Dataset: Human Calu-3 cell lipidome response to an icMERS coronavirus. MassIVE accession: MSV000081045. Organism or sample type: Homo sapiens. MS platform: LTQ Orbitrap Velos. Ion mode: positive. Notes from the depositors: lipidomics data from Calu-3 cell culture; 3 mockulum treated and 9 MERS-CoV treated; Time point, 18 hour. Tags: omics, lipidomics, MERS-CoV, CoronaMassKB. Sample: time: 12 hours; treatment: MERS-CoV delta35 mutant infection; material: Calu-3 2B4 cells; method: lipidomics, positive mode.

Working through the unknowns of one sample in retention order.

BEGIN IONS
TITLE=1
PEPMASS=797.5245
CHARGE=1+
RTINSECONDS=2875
120.9656 27
195.0022 6 C3H9NaO6P+
339.2881 100 C21H39O3+
361.2700 12 C21H38NaO3+
459.2461 58 C21H41NaO7P+
END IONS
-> Ion formula probably C42H79NaO10P+.

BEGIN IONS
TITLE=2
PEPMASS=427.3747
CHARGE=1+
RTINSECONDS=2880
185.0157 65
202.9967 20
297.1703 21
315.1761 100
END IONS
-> Composition C26H51O4+; not identified further. A better scan would help confirm this. Some main peaks are unassigned, so the spectrum may be mixed.

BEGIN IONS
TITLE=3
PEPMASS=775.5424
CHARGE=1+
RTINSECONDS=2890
184.0066 11
339.2609 89
392.3535 7
393.2991 7 C24H41O4+
576.5807 9
593.5269 18
603.5973 7
634.6776 5
715.6495 4
716.7097 4
717.5020 100 C39H74O9P+ loss of C3H6O
757.5651 21
758.4850 7
END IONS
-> Ion C42H80O10P+, likely [M+H]+ of C42H79O10P; structure open. A better scan would help confirm this. (p = 0.71)

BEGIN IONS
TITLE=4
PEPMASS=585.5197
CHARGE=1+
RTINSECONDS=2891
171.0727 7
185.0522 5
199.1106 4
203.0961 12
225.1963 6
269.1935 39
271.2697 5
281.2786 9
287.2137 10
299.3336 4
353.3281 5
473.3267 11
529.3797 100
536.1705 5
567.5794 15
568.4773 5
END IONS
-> Ion formula probably C39H69O3+. Another ion of the same compound would help confirm this. Some main peaks are unassigned, so the spectrum may be mixed.

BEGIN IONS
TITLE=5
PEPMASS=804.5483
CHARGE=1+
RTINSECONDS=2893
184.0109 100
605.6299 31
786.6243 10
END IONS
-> Ion formula probably C46H79NO8P+. A better scan would help confirm this. Some main peaks are unassigned, so the spectrum may be mixed.

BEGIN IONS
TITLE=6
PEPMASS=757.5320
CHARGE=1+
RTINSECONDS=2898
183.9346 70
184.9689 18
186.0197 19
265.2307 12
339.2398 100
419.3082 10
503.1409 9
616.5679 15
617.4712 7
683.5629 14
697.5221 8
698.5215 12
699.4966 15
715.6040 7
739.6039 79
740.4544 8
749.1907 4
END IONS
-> Ion formula probably C42H78O9P+. A better scan would help confirm this.

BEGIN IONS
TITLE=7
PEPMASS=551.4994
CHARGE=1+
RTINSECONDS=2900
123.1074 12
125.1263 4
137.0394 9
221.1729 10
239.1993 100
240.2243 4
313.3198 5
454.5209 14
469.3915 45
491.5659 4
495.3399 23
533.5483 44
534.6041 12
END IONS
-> Ion formula probably C35H67O4+.

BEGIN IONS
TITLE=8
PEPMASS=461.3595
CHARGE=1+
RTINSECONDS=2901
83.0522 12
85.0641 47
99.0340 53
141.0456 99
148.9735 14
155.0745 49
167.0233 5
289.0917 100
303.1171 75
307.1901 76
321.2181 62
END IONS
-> Composition C29H49O4+; not identified further. A better scan would help confirm this. Some main peaks are unassigned, so the spectrum may be mixed.

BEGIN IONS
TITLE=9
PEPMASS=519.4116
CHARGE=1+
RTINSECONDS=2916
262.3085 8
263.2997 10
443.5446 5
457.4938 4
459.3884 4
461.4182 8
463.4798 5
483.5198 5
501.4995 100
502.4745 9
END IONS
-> Ion formula probably C31H55N2O4+. A better scan would help confirm this.

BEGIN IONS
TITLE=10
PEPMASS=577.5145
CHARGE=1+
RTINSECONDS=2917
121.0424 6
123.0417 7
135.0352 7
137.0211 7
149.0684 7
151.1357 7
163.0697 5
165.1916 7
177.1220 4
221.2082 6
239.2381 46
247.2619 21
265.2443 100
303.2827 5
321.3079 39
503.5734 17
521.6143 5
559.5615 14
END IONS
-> Composition C37H69O4+; not identified further. A better scan would help confirm this.

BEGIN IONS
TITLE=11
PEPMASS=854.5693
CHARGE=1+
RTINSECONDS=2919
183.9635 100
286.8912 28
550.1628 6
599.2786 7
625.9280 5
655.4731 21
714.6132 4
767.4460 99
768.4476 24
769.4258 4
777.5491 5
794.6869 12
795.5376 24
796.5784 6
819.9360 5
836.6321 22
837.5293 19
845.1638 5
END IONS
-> Ion formula probably C43H85NO13P+. A better scan would help confirm this.

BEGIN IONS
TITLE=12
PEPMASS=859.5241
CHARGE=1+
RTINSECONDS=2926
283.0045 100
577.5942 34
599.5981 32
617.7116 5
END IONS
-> Tentatively the lipid PI 34:1 (C43H81O13P, [M+Na]+). A better scan would help confirm this. (p = 0.64)

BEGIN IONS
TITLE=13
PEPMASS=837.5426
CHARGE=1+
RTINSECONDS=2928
481.1743 8
577.5842 9
651.5184 6 C39H71O7+
652.5435 56
752.5426 100 C43H76O10+•
763.5037 10
778.6030 10
819.5631 27
END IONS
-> Tentatively the lipid PI 34:1 (C43H81O13P, [M+H]+). Another ion of the same compound would help confirm this. (p = 0.58)

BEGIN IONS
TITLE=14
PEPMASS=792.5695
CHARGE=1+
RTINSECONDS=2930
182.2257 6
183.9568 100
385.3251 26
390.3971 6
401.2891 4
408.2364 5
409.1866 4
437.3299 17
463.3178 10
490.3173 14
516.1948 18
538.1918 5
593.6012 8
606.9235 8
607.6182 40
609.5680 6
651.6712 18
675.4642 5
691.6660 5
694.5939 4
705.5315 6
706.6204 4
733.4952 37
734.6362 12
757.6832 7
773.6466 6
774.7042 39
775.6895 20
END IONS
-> Ion formula probably C42H83NO10P+.

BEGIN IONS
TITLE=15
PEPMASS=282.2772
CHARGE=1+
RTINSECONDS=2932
95.0850 8 C7H11+
97.1007 13 C7H13+
100.0752 6 C5H10NO+
109.1008 7 C8H13+
111.0801 5 C7H11O+
111.1164 9 C8H15+
114.0909 10 C6H12NO+
121.1008 7 C9H13+
123.1165 5 C9H15+
125.0957 5 C8H13O+
125.1321 3 C9H17+
128.1066 9 C7H14NO+
135.1165 12 C10H15+
137.1322 4 C10H17+
139.1115 4 C9H15O+
142.1223 6 C8H16NO+
149.1322 11 C11H17+
153.1271 4 C10H17O+
156.1379 5 C9H18NO+
163.1478 8
170.1535 5 C10H20NO+
177.1633 5
184.1690 4 C11H22NO+ loss of C7H14
191.1790 4
212.2003 3 C13H26NO+ loss of C5H10
247.2413 36 C18H31+ loss of H2O + NH3
265.2520 32 C18H33O+ loss of NH3
282.2782 100 C18H36NO+ (precursor)
END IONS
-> Tentatively the lipid FA 18:1 amide (C18H35NO, [M+H]+). (p = 0.61)
